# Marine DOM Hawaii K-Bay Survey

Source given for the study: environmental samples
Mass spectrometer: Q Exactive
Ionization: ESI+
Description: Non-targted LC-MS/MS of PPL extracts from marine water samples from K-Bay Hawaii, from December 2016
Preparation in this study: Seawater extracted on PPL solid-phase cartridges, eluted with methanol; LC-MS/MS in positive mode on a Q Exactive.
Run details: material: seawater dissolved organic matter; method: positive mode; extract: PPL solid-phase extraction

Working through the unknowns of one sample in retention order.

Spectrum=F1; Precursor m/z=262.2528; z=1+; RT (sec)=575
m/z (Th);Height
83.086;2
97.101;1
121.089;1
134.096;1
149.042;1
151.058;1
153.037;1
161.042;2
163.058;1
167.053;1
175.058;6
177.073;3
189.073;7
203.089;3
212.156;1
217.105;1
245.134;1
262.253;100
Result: By mass alone: 134.096 C9H12N+, 97.101 C7H13+, 83.086 C6H11+.

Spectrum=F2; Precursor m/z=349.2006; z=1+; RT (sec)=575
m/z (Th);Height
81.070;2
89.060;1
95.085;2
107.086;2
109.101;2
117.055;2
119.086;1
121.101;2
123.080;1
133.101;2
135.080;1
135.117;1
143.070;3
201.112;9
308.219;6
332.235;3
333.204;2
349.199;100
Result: Best ion formula, uncertain: C20H29O5+. Estimated probability 0.84.
Peak formulas, by exact mass: 349.199 = C20H29O5+ (precursor); 201.112 = C10H17O4+; 143.070 = C7H11O3+; 135.117 = C10H15+; 135.080 = C9H11O+; 133.101 = C10H13+; 123.080 = C8H11O+; 121.101 = C9H13+; 119.086 = C9H11+; 117.055 = C5H9O3+; 109.101 = C8H13+; 107.086 = C8H11+; 95.085 = C7H11+; 81.070 = C6H9+

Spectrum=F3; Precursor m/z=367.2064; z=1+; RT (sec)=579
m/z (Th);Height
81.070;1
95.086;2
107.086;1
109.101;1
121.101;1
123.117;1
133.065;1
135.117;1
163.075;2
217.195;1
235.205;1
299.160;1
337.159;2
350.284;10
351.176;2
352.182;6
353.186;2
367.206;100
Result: By mass alone: 135.117 C10H15+, 123.117 C9H15+, 121.101 C9H13+, 109.101 C8H13+, 107.086 C8H11+, 95.086 C7H11+, 81.070 C6H9+.

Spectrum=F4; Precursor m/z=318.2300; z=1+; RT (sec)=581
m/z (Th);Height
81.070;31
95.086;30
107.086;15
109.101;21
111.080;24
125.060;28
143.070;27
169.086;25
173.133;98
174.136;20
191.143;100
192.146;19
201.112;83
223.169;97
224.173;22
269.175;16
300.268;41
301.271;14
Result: By mass alone: 109.101 C8H13+, 107.086 C8H11+, 95.086 C7H11+, 81.070 C6H9+.

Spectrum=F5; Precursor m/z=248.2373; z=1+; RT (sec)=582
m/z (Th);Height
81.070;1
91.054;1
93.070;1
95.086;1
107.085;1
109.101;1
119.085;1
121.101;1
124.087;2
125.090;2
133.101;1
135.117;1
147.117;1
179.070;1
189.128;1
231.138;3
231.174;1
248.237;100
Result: Best ion formula, uncertain: C17H30N+. Estimated probability 0.84.
Peak formulas, by exact mass: 248.237 = C17H30N+ (precursor); 147.117 = C11H15+; 135.117 = C10H15+; 133.101 = C10H13+; 121.101 = C9H13+; 119.085 = C9H11+; 109.101 = C8H13+; 107.085 = C8H11+; 95.086 = C7H11+; 93.070 = C7H9+; 91.054 = C7H7+; 81.070 = C6H9+

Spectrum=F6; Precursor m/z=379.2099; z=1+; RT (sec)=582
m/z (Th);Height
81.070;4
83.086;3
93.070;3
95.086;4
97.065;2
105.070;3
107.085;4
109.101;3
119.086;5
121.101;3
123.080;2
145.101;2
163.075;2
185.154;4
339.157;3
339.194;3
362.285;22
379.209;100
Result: By mass alone: 145.101 C11H13+, 121.101 C9H13+, 119.086 C9H11+, 109.101 C8H13+, 107.085 C8H11+, 105.070 C8H9+, 95.086 C7H11+, 93.070 C7H9+, 83.086 C6H11+, 81.070 C6H9+.

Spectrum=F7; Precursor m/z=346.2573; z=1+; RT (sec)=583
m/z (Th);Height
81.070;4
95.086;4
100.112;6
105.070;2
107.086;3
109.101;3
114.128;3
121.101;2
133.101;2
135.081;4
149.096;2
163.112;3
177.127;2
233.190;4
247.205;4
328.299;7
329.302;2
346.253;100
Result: By mass alone: 133.101 C10H13+, 121.101 C9H13+, 114.128 C7H16N+, 109.101 C8H13+, 107.086 C8H11+, 105.070 C8H9+, 100.112 C6H14N+, 95.086 C7H11+, 81.070 C6H9+.

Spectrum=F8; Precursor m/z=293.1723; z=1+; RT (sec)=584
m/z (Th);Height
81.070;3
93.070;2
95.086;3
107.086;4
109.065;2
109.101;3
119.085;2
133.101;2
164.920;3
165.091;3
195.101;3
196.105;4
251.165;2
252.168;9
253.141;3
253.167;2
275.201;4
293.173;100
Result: The ion is C15H26NaO4+. This ion alone may not settle the call. Estimated probability 0.92.
Peak formulas, by exact mass: 293.173 = C15H26NaO4+ (precursor); 253.141 = C12H22NaO4+ (C3H4 lost); 251.165 = C15H23O3+ (H3NaO lost); 195.101 = C11H15O3+ (C4H11NaO lost); 165.091 = C10H13O2+; 133.101 = C10H13+; 119.085 = C9H11+; 109.101 = C8H13+; 109.065 = C7H9O+; 107.086 = C8H11+; 95.086 = C7H11+; 93.070 = C7H9+; 81.070 = C6H9+

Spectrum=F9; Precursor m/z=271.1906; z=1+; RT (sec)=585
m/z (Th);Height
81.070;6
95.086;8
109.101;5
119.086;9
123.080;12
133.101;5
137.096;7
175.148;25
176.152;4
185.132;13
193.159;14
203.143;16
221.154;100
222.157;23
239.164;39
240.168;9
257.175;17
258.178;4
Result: Tentatively the lipid FA 14:2;O2 methyl ester (C15H26O4, [M+H]+). Estimated probability 0.52.
Peak formulas, by exact mass: 257.175 = C14H25O4+ (CH2 lost); 239.164 = C14H23O3+ (CH4O lost); 221.154 = C14H21O2+ (CH6O2 lost); 203.143 = C14H19O+ (CH8O3 lost); 193.159 = C13H21O+ (C2H6O3 lost); 185.132 = C14H17+ (CH10O4 lost); 175.148 = C13H19+ (C2H8O4 lost); 137.096 = C9H13O+; 133.101 = C10H13+; 123.080 = C8H11O+; 119.086 = C9H11+; 109.101 = C8H13+; 95.086 = C7H11+; 81.070 = C6H9+

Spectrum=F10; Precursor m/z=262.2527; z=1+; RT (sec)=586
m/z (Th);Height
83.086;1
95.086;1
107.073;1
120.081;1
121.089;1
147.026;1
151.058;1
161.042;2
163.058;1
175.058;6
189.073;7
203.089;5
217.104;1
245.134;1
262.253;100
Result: By mass alone: 120.081 C8H10N+, 95.086 C7H11+, 83.086 C6H11+.

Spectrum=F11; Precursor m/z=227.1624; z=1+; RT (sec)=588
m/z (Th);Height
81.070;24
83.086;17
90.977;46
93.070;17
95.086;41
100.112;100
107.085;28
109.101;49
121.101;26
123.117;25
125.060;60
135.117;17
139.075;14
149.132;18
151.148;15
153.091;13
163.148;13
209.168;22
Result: Best ion formula, uncertain: C13H23O3+. Estimated probability 0.85.
Peak formulas, by exact mass: 163.148 = C12H19+ (CH2O2 + H2O lost); 153.091 = C9H13O2+ (C4H10O lost); 151.148 = C11H19+ (C2H4O3 lost); 149.132 = C11H17+ (C2H6O3 lost); 139.075 = C8H11O2+ (C5H12O lost); 135.117 = C10H15+ (C3H8O3 lost); 125.060 = C7H9O2+; 123.117 = C9H15+; 121.101 = C9H13+; 109.101 = C8H13+; 107.085 = C8H11+; 95.086 = C7H11+; 93.070 = C7H9+; 83.086 = C6H11+; 81.070 = C6H9+

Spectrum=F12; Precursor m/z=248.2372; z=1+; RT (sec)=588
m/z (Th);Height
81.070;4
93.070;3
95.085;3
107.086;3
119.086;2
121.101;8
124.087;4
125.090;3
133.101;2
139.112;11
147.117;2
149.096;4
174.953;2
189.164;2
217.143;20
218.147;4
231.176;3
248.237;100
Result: Best ion formula, uncertain: C17H30N+.

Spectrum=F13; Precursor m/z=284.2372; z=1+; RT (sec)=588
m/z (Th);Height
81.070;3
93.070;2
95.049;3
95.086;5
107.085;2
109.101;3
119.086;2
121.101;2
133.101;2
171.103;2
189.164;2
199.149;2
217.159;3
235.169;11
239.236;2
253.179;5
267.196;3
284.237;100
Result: Best ion formula, uncertain: C20H30N+. A better scan would help confirm this.

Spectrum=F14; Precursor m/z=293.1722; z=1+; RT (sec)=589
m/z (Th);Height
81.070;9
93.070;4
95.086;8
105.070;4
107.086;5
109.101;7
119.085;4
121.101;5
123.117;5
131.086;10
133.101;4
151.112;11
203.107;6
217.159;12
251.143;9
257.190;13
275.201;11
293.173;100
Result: Best ion formula, uncertain: C15H26NaO4+. This ion alone may not settle the call. Estimated probability 0.88.
Peak formulas, by exact mass: 293.173 = C15H26NaO4+ (precursor); 217.159 = C15H21O+ (H5NaO3 lost); 151.112 = C10H15O+; 133.101 = C10H13+; 131.086 = C10H11+; 123.117 = C9H15+; 121.101 = C9H13+; 119.085 = C9H11+; 109.101 = C8H13+; 107.086 = C8H11+; 105.070 = C8H9+; 95.086 = C7H11+; 93.070 = C7H9+; 81.070 = C6H9+

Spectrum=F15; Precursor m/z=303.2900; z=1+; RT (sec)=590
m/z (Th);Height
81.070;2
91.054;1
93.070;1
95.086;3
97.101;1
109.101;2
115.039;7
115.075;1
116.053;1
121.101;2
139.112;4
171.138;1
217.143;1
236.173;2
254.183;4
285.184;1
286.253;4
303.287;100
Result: By mass alone: 97.101 C7H13+, 95.086 C7H11+, 93.070 C7H9+, 91.054 C7H7+, 81.070 C6H9+.

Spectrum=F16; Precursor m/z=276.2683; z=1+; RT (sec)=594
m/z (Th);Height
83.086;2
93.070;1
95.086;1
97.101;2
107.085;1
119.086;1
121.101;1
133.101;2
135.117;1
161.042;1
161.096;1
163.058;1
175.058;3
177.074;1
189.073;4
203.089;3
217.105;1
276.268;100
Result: Best ion formula, uncertain: C19H34N+.

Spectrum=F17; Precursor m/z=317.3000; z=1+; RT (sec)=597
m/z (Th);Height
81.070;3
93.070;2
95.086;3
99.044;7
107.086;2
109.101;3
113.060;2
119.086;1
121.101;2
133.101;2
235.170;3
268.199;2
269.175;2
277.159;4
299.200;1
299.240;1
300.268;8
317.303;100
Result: By mass alone: 109.101 C8H13+, 107.086 C8H11+, 95.086 C7H11+, 93.070 C7H9+, 81.070 C6H9+.

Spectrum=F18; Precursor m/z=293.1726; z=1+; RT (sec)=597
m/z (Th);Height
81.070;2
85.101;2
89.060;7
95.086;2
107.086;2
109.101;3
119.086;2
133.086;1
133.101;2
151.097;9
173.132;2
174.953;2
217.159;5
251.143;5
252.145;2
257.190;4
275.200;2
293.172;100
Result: Best ion formula, uncertain: C15H26NaO4+. Estimated probability 0.53.
Peak formulas, by exact mass: 293.172 = C15H26NaO4+ (precursor); 217.159 = C15H21O+ (H5NaO3 lost); 173.132 = C13H17+; 151.097 = C6H15O4+; 133.101 = C10H13+; 119.086 = C9H11+; 109.101 = C8H13+; 107.086 = C8H11+; 95.086 = C7H11+; 85.101 = C6H13+; 81.070 = C6H9+

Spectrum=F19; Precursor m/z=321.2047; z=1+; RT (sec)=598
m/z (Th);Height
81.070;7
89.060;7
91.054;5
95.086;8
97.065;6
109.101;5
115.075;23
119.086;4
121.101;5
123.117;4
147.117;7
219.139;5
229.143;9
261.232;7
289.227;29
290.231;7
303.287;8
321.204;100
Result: By mass alone: 147.117 C11H15+, 123.117 C9H15+, 121.101 C9H13+, 119.086 C9H11+, 109.101 C8H13+, 95.086 C7H11+, 91.054 C7H7+, 89.060 C4H9O2+, 81.070 C6H9+.

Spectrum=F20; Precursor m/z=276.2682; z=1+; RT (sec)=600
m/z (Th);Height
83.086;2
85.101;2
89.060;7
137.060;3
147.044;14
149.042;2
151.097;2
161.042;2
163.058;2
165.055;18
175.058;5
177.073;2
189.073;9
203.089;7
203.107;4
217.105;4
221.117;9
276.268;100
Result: By mass alone: 85.101 C6H13+, 83.086 C6H11+.

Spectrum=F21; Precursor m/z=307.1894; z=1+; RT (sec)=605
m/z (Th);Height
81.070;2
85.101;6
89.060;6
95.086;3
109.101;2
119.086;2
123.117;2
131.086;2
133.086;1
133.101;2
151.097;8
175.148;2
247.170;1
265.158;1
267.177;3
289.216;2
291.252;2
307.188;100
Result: Best ion formula, uncertain: C16H28NaO4+. This ion alone may not settle the call. Estimated probability 0.77.
Peak formulas, by exact mass: 307.188 = C16H28NaO4+ (precursor); 247.170 = C16H23O2+ (H5NaO2 lost); 175.148 = C13H19+; 151.097 = C6H15O4+; 133.101 = C10H13+; 131.086 = C10H11+; 123.117 = C9H15+; 119.086 = C9H11+; 109.101 = C8H13+; 95.086 = C7H11+; 85.101 = C6H13+; 81.070 = C6H9+

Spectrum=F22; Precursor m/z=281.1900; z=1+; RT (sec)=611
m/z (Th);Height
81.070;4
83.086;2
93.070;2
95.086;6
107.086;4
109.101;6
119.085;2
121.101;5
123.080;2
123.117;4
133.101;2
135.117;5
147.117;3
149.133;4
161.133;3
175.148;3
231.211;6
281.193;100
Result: By mass alone: 161.133 C12H17+, 149.133 C11H17+, 147.117 C11H15+, 135.117 C10H15+, 133.101 C10H13+, 123.117 C9H15+, 121.101 C9H13+, 119.085 C9H11+, 109.101 C8H13+, 107.086 C8H11+, 95.086 C7H11+, 93.070 C7H9+, 83.086 C6H11+, 81.070 C6H9+.

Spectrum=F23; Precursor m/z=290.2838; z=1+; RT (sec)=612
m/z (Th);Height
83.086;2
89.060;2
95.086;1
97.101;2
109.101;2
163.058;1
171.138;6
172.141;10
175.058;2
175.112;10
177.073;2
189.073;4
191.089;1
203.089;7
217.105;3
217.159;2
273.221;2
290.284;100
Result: By mass alone: 109.101 C8H13+, 97.101 C7H13+, 95.086 C7H11+, 89.060 C4H9O2+, 83.086 C6H11+.

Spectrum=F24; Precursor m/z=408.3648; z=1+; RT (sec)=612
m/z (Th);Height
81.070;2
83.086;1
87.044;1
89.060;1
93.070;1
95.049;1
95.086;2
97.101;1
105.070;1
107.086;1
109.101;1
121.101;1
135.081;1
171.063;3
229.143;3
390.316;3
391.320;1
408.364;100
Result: By mass alone: 135.081 C9H11O+, 121.101 C9H13+, 109.101 C8H13+, 107.086 C8H11+, 105.070 C8H9+, 97.101 C7H13+, 95.086 C7H11+, 93.070 C7H9+, 89.060 C4H9O2+, 87.044 C4H7O2+, 83.086 C6H11+, 81.070 C6H9+.

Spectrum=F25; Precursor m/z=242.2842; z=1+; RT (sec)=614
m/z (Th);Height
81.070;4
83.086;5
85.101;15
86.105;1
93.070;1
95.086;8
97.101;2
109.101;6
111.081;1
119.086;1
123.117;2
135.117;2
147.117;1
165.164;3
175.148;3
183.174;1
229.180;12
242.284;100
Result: The ion is C16H36N+.
